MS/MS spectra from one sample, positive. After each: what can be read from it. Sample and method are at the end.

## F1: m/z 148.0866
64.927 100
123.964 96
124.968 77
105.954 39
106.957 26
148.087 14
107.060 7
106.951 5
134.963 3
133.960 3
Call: Ion formula probably C8H10N3+. Some main peaks are unassigned, so the spectrum may be mixed. Observed at 5.5 min.

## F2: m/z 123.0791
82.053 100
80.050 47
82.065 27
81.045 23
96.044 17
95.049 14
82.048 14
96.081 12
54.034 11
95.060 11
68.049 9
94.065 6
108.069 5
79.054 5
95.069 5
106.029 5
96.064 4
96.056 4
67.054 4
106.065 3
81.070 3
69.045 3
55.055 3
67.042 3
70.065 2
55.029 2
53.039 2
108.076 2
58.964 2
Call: Neutral losses: C2H4 to 95.049. By mass alone: 95.060 C5H7N2+, 95.049 C6H7O+, 94.065 C6H8N+, 82.065 C5H8N+, 81.045 C4H5N2+, 80.050 C5H6N+, 68.049 C4H6N+, 54.034 C3H4N+. Observed at 5.5 min.

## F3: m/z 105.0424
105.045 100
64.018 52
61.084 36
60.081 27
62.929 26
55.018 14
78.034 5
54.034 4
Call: Composition C4H6N2Na+; not identified further. Another ion of the same compound would help confirm this. Observed at 5.5 min.

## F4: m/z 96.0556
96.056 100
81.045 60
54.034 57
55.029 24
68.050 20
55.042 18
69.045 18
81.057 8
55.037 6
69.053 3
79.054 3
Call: Ion formula probably C4H6N3+. Observed at 5.5 min.
Fragment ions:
54.034 C3H4N+
55.029 C2H3N2+
69.045 C3H5N2+
96.056 C4H6N3+ precursor
Possible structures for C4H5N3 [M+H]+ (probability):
2-aminopyrimidine, Nc1ncccn1 0.14
none of these 0.86

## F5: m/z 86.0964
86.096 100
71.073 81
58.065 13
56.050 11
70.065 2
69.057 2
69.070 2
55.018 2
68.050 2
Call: Ion formula probably C5H12N+. This scan alone may not settle the call. Observed at 5.5 min.
Fragment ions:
56.050 C3H6N+
58.065 C3H8N+
86.096 C5H12N+ precursor

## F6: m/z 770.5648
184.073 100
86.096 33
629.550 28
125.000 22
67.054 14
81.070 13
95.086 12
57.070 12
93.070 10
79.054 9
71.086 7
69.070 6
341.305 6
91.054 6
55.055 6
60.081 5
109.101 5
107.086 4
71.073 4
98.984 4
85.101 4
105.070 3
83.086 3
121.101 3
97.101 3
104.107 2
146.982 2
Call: By mass alone: 95.086 C7H11+, 93.070 C7H9+, 91.054 C7H7+, 86.096 C5H12N+, 81.070 C6H9+, 79.054 C6H7+, 71.086 C5H11+, 69.070 C5H9+, 67.054 C5H7+, 60.081 C3H10N+, 57.070 C4H9+, 55.055 C4H7+. Observed at 5.5 min.

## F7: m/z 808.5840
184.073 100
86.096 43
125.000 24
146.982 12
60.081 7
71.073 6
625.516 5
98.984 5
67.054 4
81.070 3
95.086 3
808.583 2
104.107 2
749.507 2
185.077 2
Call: Ion formula probably C44H84NNaO8P+. Observed at 5.6 min.
Fragment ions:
60.081 C3H10N+
86.096 C5H12N+
146.982 C2H5NaO4P+
808.583 C44H84NNaO8P+ precursor

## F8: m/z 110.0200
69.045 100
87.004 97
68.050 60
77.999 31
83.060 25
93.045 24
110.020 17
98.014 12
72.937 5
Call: No annotation. Observed at 5.6 min.

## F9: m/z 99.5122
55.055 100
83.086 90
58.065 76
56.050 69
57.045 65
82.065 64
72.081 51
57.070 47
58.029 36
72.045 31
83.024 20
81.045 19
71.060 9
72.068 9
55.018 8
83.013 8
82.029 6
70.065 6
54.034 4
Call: Unassigned. Observed at 5.6 min.

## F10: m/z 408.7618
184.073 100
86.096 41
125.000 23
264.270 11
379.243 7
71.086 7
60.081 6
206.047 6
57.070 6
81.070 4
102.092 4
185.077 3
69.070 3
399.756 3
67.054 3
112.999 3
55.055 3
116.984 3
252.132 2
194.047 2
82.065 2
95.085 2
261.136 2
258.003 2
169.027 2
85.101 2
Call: By mass alone: 86.096 C5H12N+, 71.086 C5H11+, 60.081 C3H10N+, 57.070 C4H9+. Observed at 5.6 min.

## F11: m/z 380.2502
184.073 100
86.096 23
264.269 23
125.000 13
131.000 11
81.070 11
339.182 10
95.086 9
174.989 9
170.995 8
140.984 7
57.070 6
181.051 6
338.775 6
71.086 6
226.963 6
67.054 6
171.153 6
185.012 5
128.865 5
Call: By mass alone: 95.086 C7H11+, 86.096 C5H12N+, 81.070 C6H9+, 71.086 C5H11+, 67.054 C5H7+, 57.070 C4H9+. Observed at 5.6 min.

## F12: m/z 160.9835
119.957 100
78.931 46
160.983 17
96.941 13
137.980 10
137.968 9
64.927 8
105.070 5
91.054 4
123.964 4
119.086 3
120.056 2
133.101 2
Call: Likely inorganic or metal-containing ion. Observed at 5.7 min.

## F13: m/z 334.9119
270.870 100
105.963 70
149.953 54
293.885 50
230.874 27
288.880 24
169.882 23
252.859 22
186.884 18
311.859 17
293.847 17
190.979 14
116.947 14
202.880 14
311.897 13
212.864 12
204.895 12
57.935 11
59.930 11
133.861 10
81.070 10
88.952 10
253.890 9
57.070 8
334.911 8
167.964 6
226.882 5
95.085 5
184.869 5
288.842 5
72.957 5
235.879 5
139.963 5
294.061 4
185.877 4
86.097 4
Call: Likely inorganic or metal-containing ion. Observed at 5.7 min.

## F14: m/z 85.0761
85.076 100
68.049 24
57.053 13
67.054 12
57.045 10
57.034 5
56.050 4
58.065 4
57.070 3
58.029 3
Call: C4H9N2+; most likely C4H8N2 as [M+H]+. No structure assigned. Observed at 5.7 min.
Fragment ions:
56.050 C3H6N+
57.045 C2H5N2+
58.065 C3H8N+
68.049 C4H6N+
85.076 C4H9N2+ precursor

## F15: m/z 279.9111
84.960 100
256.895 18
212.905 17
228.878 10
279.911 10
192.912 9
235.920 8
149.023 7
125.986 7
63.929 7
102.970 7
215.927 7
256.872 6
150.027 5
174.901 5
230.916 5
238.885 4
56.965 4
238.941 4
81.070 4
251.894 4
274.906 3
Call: Likely inorganic or metal-containing ion. Observed at 5.7 min.

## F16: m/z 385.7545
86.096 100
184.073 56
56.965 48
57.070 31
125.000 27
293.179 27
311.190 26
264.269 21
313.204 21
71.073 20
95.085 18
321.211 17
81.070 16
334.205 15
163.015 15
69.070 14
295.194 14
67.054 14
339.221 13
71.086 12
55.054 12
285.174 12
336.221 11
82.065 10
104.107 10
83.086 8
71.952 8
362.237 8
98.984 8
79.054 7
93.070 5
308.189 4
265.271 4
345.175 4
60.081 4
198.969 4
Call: By mass alone: 104.107 C5H14NO+, 95.085 C7H11+, 86.096 C5H12N+, 83.086 C6H11+, 82.065 C5H8N+, 81.070 C6H9+, 79.054 C6H7+, 71.086 C5H11+, 69.070 C5H9+, 67.054 C5H7+, 57.070 C4H9+, 55.054 C4H7+. Observed at 5.7 min.

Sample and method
Mass spectrometer: Q Exactive
Preparation in this study: Aqueous and organic tissue extracts mixed; Q Exactive, positive mode, data-dependent MS2.
Sample metadata: run type: pooled QC; method: Q Exactive, positive mode, ddMS2
Title: Mice GIMap Oesophagus Positive
Accession: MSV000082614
